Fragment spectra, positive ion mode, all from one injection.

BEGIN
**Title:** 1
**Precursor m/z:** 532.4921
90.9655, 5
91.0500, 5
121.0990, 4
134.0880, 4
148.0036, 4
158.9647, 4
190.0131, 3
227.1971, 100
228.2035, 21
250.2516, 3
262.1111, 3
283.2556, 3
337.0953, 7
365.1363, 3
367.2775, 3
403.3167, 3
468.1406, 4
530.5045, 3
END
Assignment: Ion formula C31H66NO5+; adduct and structure open. A better scan would help confirm this. Some main peaks are unassigned, so the spectrum may be mixed. Retention 699 s.

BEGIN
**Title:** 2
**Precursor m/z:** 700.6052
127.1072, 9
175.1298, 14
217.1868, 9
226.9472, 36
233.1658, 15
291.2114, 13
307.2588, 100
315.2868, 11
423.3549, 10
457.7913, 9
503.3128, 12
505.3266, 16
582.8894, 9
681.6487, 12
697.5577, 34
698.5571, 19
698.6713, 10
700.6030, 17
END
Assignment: Best ion formula, uncertain: C41H82NO7+. A better scan would help confirm this. Some main peaks are unassigned, so the spectrum may be mixed. Retention 766 s.

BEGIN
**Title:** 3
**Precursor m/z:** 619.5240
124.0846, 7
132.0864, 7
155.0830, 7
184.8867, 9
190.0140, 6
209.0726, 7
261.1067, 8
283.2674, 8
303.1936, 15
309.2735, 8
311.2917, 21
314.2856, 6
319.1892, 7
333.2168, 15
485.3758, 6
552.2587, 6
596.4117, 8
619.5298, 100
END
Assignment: Best ion formula, uncertain: C39H71O5+. A better scan would help confirm this. Retention 750 s.

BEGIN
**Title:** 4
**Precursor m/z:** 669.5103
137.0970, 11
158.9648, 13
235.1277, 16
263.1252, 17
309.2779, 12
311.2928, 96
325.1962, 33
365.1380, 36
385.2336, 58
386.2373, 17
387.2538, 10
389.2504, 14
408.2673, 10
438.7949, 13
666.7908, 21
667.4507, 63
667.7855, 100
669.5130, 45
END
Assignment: Best ion formula, uncertain: C42H69O6+. A better scan would help confirm this. Retention 710 s.

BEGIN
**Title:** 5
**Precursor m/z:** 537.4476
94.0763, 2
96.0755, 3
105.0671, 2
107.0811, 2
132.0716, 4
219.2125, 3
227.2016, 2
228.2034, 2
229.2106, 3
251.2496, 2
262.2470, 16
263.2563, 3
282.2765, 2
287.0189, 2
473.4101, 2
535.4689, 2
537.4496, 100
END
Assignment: Ion formula C31H62NaO5+; adduct and structure open. Another ion of the same compound would help confirm this. Retention 700 s.

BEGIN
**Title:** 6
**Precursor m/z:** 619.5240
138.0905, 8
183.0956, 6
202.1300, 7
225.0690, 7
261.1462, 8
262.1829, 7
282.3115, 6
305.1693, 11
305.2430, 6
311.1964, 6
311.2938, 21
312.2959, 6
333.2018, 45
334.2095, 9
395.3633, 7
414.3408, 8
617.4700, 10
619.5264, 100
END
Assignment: Best ion formula, uncertain: C39H71O5+. A better scan would help confirm this. Retention 718 s.

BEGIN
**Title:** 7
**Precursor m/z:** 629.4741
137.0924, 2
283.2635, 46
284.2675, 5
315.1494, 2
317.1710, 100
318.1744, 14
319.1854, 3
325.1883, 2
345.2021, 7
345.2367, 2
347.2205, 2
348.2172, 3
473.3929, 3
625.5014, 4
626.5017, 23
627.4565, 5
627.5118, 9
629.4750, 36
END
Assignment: Best ion formula, uncertain: C39H65O6+. A better scan would help confirm this. Some main peaks are unassigned, so the spectrum may be mixed. Retention 700 s.

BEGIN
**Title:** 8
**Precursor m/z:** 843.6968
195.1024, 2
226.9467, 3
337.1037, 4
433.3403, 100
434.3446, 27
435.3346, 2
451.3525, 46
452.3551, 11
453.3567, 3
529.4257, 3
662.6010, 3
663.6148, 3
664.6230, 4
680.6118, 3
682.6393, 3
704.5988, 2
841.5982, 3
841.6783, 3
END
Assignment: Best ion formula, uncertain: C58H92NaO2+. Retention 705 s.

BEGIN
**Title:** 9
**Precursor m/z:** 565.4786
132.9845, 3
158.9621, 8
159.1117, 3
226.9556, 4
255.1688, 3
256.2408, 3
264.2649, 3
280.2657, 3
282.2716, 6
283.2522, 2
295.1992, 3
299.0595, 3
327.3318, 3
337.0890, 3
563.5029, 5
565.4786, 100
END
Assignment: Ion formula C33H66NaO5+; adduct and structure open. Another ion of the same compound would help confirm this. Retention 774 s.

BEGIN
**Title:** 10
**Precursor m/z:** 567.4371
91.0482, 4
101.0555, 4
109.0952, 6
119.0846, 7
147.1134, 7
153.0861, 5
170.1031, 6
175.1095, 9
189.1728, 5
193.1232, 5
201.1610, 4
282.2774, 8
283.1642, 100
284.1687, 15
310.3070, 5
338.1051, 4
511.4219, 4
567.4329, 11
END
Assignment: Best ion formula, uncertain: C37H59O4+. A better scan would help confirm this. Some main peaks are unassigned, so the spectrum may be mixed. Retention 702 s.

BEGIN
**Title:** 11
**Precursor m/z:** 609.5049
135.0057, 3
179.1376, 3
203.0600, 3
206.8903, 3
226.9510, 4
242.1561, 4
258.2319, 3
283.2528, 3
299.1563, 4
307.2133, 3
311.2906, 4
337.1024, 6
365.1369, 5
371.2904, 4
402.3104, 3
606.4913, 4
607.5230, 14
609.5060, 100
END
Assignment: Best ion formula, uncertain: C37H69O6+. A better scan would help confirm this. Retention 753 s.

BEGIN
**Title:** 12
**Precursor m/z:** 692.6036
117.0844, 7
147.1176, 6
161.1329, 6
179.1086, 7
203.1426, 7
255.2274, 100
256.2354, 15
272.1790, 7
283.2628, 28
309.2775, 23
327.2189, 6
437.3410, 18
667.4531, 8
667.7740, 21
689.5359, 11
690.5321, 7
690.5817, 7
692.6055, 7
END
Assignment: Fragments with one fitting formula: 161.1329 C12H17+. Retention 725 s.

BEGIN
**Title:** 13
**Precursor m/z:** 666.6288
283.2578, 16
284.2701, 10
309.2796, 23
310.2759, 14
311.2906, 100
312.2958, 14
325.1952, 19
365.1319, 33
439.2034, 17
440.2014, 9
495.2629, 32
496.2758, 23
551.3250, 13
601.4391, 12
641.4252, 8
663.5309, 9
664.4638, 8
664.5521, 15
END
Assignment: Best ion formula, uncertain: C42H82NO4+. What was isolated is the M+2 isotope of that ion. Retention 766 s.

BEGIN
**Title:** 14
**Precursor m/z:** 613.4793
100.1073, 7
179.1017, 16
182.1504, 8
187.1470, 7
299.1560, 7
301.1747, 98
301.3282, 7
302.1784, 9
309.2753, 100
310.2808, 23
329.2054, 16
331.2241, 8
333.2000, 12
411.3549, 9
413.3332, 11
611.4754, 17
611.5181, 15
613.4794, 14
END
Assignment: Best ion formula, uncertain: C39H65O5+. A better scan would help confirm this. Some main peaks are unassigned, so the spectrum may be mixed. Retention 715 s.

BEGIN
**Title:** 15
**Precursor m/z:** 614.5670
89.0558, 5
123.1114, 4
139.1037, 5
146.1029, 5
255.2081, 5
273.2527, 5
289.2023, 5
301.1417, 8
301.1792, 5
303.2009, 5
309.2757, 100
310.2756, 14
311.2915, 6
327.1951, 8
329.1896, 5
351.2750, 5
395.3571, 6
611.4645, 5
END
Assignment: Best ion formula, uncertain: C37H76NO5+. A better scan would help confirm this. Retention 703 s.

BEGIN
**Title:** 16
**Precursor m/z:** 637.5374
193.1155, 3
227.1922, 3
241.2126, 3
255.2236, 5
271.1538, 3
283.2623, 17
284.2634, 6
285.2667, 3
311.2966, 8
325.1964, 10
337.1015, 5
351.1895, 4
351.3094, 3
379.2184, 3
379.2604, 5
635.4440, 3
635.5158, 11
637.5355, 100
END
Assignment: Best ion formula, uncertain: C39H73O6+. A better scan would help confirm this. Retention 725 s.

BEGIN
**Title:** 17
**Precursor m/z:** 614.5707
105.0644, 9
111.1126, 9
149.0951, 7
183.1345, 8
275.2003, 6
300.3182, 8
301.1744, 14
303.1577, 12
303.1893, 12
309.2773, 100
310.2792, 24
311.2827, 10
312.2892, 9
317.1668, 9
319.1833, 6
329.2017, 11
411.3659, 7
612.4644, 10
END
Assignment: Main product ions: 312.2892 C19H38NO2+, 309.2773 C20H37O2+, 275.2003 C18H27O2+, 149.0951 C10H13O+. Best ion formula, uncertain: C37H76NO5+. (p = 0.59). Retention 702 s.

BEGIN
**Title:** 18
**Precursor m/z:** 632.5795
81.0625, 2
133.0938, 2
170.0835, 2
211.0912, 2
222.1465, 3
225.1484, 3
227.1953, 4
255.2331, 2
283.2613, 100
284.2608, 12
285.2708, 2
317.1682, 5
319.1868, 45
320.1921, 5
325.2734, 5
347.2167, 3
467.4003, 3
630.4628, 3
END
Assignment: Fragments: 325.2734 C20H37O3+, 283.2613 C18H35O2+. Tentatively CCCCCCCCCCCCCCCC(=O)OCCOCCOCCOCCOCCCCCCCCCCCCC or a related isomer (C37H74O6, [M+NH4]+). (p = 0.51). Retention 714 s.
Chance of each structure for C37H74O6 [M+NH4]+: CCCCCCCCCCCCCCCC(=O)OCCOCCOCCOCCOCCCCCCCCCCCCC: 0.39; something else: 0.61

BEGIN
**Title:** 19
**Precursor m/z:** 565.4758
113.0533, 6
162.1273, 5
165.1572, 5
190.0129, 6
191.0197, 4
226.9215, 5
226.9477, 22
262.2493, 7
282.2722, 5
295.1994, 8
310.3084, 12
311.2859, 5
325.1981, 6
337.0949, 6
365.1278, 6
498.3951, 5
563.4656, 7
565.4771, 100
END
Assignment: Best ion formula, uncertain: C33H66NaO5+. Another ion of the same compound would help confirm this. Retention 764 s.

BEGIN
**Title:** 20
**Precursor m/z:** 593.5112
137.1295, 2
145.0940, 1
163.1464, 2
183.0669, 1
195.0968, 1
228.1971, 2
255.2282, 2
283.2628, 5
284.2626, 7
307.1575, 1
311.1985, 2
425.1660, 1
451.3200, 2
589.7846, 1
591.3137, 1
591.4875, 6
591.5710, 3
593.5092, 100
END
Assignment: Best ion formula, uncertain: C37H69O5+. A better scan would help confirm this. Retention 725 s.

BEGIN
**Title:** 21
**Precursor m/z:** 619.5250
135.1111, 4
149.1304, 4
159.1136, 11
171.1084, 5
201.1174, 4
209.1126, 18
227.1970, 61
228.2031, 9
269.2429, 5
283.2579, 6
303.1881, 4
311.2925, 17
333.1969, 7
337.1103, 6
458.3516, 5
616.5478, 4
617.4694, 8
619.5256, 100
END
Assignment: Best ion formula, uncertain: C39H71O5+. A better scan would help confirm this. Retention 703 s.

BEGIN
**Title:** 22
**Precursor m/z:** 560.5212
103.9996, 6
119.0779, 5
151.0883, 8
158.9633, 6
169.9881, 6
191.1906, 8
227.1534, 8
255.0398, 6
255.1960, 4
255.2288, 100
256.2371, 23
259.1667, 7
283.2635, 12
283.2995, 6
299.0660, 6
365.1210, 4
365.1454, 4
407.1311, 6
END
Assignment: Best ion formula, uncertain: C33H70NO5+. A better scan would help confirm this. Some main peaks are unassigned, so the spectrum may be mixed. Retention 766 s.

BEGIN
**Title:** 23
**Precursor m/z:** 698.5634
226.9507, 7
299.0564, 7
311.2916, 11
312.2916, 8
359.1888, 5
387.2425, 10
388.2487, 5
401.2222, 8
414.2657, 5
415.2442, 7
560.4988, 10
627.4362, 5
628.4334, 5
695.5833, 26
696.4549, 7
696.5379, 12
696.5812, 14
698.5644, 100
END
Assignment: No annotation. Retention 740 s.

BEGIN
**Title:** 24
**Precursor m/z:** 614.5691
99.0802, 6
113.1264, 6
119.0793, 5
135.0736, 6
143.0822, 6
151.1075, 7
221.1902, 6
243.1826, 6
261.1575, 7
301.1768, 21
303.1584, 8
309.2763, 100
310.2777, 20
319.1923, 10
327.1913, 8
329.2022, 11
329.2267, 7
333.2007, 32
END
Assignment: Fragments: 309.2763 C20H37O2+, 221.1902 C15H25O+, 99.0802 C6H11O+. Best ion formula, uncertain: C37H76NO5+. Retention 718 s.

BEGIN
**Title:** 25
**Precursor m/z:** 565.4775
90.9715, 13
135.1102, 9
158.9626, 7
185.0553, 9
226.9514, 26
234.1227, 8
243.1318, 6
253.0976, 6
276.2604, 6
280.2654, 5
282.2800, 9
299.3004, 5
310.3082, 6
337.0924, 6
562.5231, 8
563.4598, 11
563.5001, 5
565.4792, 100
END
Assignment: Best ion formula, uncertain: C33H66NaO5+. Another ion of the same compound would help confirm this. Retention 763 s.

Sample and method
Organism or sample type: Homo sapiens
Acquired on: maXis
Study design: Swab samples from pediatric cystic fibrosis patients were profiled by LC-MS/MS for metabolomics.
Method: maXis LC-MS/MS
Clinical group: pediatric cystic fibrosis
Title: Pediatric CF samples
Tags: Cystic fibrosis, pediatric
